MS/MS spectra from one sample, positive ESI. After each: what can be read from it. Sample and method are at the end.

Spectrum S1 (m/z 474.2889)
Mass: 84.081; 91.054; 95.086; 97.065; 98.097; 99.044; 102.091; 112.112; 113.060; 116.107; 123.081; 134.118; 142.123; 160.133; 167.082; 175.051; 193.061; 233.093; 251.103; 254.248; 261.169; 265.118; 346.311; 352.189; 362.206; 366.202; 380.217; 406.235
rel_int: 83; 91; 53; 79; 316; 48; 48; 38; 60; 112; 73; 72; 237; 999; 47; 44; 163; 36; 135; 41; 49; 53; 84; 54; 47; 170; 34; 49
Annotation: By mass alone: 160.133 C8H18NO2+, 142.123 C8H16NO+, 134.118 C6H16NO2+, 123.081 C8H11O+, 116.107 C6H14NO+, 113.060 C6H9O2+, 98.097 C6H12N+, 97.065 C6H9O+, 95.086 C7H11+, 91.054 C7H7+, 84.081 C5H10N+. Ranked ion formulas (unconfirmed): C24H44NO6S+ (73% of fragment height). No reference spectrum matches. Eluted at 573 s.

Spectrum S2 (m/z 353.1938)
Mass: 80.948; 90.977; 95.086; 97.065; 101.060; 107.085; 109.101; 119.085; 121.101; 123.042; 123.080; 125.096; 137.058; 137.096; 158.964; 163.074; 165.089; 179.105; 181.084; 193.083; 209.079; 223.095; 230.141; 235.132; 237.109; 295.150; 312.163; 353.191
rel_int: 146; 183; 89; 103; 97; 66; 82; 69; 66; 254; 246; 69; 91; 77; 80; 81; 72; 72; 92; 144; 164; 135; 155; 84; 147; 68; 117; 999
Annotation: By mass alone: 137.096 C9H13O+, 125.096 C8H13O+, 123.080 C8H11O+, 121.101 C9H13+, 119.085 C9H11+, 109.101 C8H13+, 107.085 C8H11+, 101.060 C5H9O2+, 97.065 C6H9O+, 95.086 C7H11+. Formula: undetermined. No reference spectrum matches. Eluted at 583 s.

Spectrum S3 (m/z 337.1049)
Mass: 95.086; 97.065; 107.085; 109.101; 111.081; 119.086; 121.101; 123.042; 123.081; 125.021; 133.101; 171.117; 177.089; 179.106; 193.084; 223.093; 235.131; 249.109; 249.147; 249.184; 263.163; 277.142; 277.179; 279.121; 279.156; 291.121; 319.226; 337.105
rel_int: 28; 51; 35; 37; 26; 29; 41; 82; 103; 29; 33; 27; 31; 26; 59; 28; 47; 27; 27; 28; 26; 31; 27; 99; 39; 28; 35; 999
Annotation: Ion formula C18H18NaO5+; adduct and structure open. Another ion of the same compound would help confirm this. Eluted at 598 s.

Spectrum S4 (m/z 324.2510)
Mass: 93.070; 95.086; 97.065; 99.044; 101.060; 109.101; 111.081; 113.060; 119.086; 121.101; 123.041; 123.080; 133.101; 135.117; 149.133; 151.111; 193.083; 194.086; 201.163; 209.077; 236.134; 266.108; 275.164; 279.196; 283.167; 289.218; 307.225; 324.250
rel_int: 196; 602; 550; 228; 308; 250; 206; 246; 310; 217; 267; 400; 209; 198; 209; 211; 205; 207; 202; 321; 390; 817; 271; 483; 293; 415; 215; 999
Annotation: Mass differences fit NH3 to 307.225. By mass alone: 123.080 C8H11O+, 121.101 C9H13+, 119.086 C9H11+, 113.060 C6H9O2+, 111.081 C7H11O+, 109.101 C8H13+, 101.060 C5H9O2+, 99.044 C5H7O2+, 97.065 C6H9O+, 95.086 C7H11+, 93.070 C7H9+. Formula: undetermined. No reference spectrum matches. Eluted at 612 s.

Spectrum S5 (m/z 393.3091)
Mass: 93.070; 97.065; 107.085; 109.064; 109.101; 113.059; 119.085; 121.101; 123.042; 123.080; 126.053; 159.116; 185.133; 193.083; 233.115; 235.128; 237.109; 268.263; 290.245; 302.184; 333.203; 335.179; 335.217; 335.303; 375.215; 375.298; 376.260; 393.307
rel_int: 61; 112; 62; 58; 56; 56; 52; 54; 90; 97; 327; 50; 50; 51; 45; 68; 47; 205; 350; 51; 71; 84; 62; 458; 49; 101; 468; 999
annotation: C7H9+; C6H9O+; C8H11+; C7H9O+; C8H13+; C6H9O2+; C9H11+; C9H13+; C5H8NaO2+; C8H11O+; C4H9NNaO2+; C12H15+; C14H17+; C9H14NaO3+; -; -; -; C17H34NO+; C17H33NNaO+; -; -; -; -; C19H40N2NaO+ loss of C2H2O2; -; C21H40N2NaO2+ loss of H2O; -; precursor
Annotation: Ion formula C21H42N2NaO3+; adduct and structure open. Another ion of the same compound would help confirm this. Eluted at 578 s.

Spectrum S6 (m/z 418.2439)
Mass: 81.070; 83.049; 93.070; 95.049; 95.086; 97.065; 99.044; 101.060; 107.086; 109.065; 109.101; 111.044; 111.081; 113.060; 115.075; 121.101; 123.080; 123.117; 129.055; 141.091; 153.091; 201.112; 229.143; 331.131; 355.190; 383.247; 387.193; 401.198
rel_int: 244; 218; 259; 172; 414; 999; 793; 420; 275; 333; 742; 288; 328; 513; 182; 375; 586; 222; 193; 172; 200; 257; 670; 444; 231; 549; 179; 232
annotation: C6H9+; C5H7O+; C7H9+; C6H7O+; C7H11+; C6H9O+; C5H7O2+; C5H9O2+; C8H11+; C7H9O+; C8H13+; C6H7O2+; C7H11O+; C6H9O2+; C6H11O2+; C9H13+; C8H11O+; C9H15+; C6H9O3+; C8H13O2+; C9H13O2+; C10H17O4+; C12H21O4+; -; -; -; -; -
Annotation: C20H36NO8+; most likely C20H32O8 as [M+NH4]+. No structure assigned. Eluted at 574 s.

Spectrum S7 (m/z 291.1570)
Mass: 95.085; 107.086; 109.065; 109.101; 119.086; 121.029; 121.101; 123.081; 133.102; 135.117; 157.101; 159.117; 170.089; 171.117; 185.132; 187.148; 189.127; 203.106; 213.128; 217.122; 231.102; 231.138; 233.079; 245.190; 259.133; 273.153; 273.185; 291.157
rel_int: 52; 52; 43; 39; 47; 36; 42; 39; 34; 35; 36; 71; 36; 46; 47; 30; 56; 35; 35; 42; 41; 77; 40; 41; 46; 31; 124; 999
annotation: C7H11+; C8H11+; C7H9O+; C8H13+; C9H11+; C7H5O2+; C9H13+; C8H11O+; C10H13+; C10H15+; C12H13+; C12H15+; -; C13H15+; C14H17+; C14H19+; C13H17O+; C13H15O2+ loss of C2H9NaO2; C15H17O+ loss of H7NaO3; C14H17O2+ loss of CH7NaO2; -; C15H19O2+ loss of H5NaO2; C11H14NaO4+ loss of C4H10; -; -; -; -; precursor
Annotation: C15H24NaO4+; most likely C15H24O4 as [M+Na]+. No structure assigned. Eluted at 590 s.

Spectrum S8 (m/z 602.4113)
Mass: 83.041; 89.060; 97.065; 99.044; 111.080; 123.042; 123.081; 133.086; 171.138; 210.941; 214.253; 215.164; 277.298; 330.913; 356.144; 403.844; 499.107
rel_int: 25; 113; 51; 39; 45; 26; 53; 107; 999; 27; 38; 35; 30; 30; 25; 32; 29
annotation: -; C4H9O2+; C6H9O+; -; C7H11O+; -; C8H11O+; C6H13O3+; C10H19O2+; -; -; -; -; -; -; -; -
Annotation: Tentatively CCCCCCCC(=O)OCCOCCOCCOCCOCCOCCOCCOCCOCCOCCO (C28H56O12, [M+NH4]+). Class: Fatty Acyls. Eluted at 559 s.
Chance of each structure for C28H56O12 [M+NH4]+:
  CCCCCCCC(=O)OCCOCCOCCOCCOCCOCCOCCOCCOCCOCCO (0.64)
  CCCCC(CC)C(=O)OCCOCCOCCOCCOCCOCCOCCOCCOCCOCCO (0.03)
  none of these (0.33)

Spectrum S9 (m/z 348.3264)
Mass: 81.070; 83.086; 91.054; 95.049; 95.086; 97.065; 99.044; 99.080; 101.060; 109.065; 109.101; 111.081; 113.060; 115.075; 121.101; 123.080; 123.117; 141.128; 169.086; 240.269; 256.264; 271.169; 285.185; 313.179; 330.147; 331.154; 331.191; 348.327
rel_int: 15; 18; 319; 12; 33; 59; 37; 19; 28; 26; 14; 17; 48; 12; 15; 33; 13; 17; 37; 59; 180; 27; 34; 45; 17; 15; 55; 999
annotation: C6H9+; C6H11+; C7H7+; -; C7H11+; C6H9O+; -; C6H11O+; -; C7H9O+; C8H13+; C7H11O+; -; -; C9H13+; C8H11O+; C9H15+; C9H17O+; -; C16H34N+; C16H34NO+ loss of C7H8; -; -; -; -; -; -; precursor
Annotation: C23H42NO+; most likely C23H42NO as [M]+. No structure assigned. Class: Benzene and substituted derivatives. Eluted at 569 s.
Chance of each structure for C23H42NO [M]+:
  CCCCCCCCCCCCC(O)C[N+](C)(C)Cc1ccccc1 (in silico) (0.11)
  none of these (0.89)

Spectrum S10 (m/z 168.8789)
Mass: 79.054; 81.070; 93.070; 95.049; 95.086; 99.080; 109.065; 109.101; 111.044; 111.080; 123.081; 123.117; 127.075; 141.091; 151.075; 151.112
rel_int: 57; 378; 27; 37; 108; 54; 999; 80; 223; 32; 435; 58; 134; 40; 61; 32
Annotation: Formula: undetermined. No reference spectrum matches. Eluted at 604 s.

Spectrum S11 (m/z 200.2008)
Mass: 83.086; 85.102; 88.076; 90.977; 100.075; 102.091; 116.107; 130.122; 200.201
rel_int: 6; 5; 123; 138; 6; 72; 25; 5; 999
annotation: C6H11+; -; C4H10NO+; -; C5H10NO+; C5H12NO+ loss of C7H14; C6H14NO+ loss of C6H12; -; precursor
Annotation: Ion formula C12H26NO+; adduct and structure open. Eluted at 608 s.

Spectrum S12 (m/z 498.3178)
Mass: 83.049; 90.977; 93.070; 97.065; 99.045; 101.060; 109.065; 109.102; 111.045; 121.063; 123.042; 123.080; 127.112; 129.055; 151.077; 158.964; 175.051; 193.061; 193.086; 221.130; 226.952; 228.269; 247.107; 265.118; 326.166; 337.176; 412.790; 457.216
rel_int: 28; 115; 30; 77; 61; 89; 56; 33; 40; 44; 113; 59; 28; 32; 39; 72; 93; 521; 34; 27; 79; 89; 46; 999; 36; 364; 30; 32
annotation: -; -; -; C6H9O+; C5H7O2+; C5H9O2+; C7H9O+; -; -; -; -; C8H11O+; -; -; -; -; C9H7N2O2+; C9H9N2O3+; -; -; -; C15H34N+; -; C13H17N2O4+; -; C17H25N2O5+; -; -
Annotation: Best ion formula, uncertain: C25H44N3O7+. Eluted at 593 s.

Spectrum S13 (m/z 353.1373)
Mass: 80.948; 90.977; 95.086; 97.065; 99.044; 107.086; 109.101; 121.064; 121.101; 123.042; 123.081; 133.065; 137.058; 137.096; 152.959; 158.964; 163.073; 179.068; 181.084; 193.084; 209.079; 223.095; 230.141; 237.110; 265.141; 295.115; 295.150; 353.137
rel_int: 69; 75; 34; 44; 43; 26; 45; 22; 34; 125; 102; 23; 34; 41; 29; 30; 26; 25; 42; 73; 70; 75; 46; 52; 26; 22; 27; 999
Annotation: By mass alone: 137.096 C9H13O+, 123.081 C8H11O+, 121.101 C9H13+, 109.101 C8H13+, 107.086 C8H11+, 99.044 C5H7O2+, 97.065 C6H9O+, 95.086 C7H11+. Formula: undetermined. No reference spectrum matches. Eluted at 588 s.

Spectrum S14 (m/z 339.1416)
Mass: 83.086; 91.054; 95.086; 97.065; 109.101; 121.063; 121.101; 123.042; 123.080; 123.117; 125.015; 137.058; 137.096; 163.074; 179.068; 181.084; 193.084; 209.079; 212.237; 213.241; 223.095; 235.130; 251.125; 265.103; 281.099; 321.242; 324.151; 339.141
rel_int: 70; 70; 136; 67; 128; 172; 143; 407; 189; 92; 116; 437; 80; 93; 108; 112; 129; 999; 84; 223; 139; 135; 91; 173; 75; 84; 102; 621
annotation: C6H11+; C7H7+; C7H11+; C6H9O+; C8H13+; C6H10NaO+; C9H13+; C5H8NaO2+; C8H11O+; C9H15+; -; C6H10NaO2+; C9H13O+; C8H12NaO2+; C8H12NaO3+; C8H14NaO3+; C9H14NaO3+; C9H14NaO4+; -; -; C10H16NaO4+; C12H20NaO3+; C12H20NaO4+ loss of C3H4O3; -; C12H18NaO6+ loss of C3H6O; -; -; precursor
Annotation: C15H24NaO7+; most likely C15H24O7 as [M+Na]+. No structure assigned. Eluted at 611 s.

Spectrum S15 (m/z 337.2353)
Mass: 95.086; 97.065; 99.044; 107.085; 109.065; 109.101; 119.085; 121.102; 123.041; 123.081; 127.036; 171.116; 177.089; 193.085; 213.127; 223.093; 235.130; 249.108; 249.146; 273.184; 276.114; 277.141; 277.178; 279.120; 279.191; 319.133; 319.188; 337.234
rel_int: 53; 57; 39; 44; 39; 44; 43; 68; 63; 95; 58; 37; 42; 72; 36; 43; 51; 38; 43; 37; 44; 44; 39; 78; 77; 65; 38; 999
annotation: C7H11+; C6H9O+; C5H7O2+; C8H11+; C7H9O+; C8H13+; C9H11+; C9H13+; C5H8NaO2+; C8H11O+; C4H8NaO3+; C13H15+; C9H14NaO2+; C9H14NaO3+; -; -; C12H20NaO3+; -; C13H22NaO3+ loss of C5H12O; -; -; -; C15H26NaO3+ loss of C3H8O; -; -; -; -; precursor
Annotation: C18H34NaO4+; most likely C18H34O4 as [M+Na]+. No structure assigned. Eluted at 579 s.

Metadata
Source given for the study: environmental samples
Acquired on: Q Exactive
Extract: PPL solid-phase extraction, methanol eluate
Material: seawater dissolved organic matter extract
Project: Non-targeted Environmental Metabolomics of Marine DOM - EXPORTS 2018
